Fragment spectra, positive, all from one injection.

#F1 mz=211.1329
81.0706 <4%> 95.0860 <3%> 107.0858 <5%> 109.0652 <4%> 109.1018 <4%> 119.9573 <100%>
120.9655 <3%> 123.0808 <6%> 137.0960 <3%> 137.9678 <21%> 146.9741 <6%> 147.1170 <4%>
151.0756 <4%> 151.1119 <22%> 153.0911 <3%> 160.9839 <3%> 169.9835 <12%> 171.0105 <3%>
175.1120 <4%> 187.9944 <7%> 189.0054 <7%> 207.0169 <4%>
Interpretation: Composition C12H19O3+; not identified further. Another ion of the same compound would help confirm this. Much of the strong signal is not assigned to this ion. RT 14.0 min.

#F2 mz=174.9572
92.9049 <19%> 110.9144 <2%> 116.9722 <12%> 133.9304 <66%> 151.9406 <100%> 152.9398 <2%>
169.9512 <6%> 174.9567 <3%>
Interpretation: Likely inorganic or metal-containing ion. Estimated probability 0.80. RT 13.9 min.

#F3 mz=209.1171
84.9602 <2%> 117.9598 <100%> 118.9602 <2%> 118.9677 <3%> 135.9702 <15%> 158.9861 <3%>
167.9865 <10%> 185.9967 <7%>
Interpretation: Ion formula probably C12H17O3+. Another ion of the same compound would help confirm this. Much of the strong signal is not assigned to this ion. RT 14.0 min.

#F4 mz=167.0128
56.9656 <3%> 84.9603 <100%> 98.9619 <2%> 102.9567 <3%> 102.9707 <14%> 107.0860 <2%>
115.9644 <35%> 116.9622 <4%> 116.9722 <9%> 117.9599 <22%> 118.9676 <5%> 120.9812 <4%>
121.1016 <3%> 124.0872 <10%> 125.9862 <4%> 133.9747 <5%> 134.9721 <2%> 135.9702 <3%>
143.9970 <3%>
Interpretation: Likely inorganic or metal-containing ion. Estimated probability 0.80. RT 14.0 min.

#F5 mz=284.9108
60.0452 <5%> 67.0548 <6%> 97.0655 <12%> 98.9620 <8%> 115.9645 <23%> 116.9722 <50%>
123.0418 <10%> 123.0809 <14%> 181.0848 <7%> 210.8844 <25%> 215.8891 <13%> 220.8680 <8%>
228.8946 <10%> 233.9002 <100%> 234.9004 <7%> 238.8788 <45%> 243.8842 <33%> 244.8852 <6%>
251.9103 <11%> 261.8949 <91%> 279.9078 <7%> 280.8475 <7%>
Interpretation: Likely inorganic or metal-containing ion. Estimated probability 0.80. RT 14.0 min.

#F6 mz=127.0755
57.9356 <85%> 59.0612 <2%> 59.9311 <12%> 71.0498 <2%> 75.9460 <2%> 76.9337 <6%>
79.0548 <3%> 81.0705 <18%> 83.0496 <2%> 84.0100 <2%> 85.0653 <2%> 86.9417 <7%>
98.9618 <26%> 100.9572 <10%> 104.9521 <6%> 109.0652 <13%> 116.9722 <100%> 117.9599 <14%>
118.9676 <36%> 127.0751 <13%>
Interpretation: Ion C7H11O2+, likely [M+H]+ of C7H10O2; structure open. Much of the strong signal is not assigned to this ion. RT 13.9 min.

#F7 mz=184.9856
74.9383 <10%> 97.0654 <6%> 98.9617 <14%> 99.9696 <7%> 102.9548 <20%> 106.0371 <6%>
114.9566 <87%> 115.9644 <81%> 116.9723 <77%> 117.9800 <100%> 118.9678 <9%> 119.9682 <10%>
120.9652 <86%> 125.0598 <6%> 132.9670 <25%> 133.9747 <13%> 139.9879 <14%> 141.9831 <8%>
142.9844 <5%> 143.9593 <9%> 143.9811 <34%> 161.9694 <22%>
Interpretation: Likely inorganic or metal-containing ion. Estimated probability 0.80. RT 13.9 min.

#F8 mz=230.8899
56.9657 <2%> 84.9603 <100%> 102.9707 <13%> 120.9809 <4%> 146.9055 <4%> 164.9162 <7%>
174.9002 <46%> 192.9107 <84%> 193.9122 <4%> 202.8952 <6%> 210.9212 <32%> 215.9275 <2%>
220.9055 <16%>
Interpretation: Likely inorganic or metal-containing ion. Estimated probability 0.80. RT 14.1 min.

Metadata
MS platform: Q Exactive
Study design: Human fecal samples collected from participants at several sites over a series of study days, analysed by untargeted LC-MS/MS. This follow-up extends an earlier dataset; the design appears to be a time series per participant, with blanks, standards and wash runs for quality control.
Run type: blank
Method: C18 RP-UHPLC, positive LC-MS/MS, Q Exactive
Dataset: SEED - Hyperbaric Follow-Up Nov 2020
Keywords: human, fecal
MassIVE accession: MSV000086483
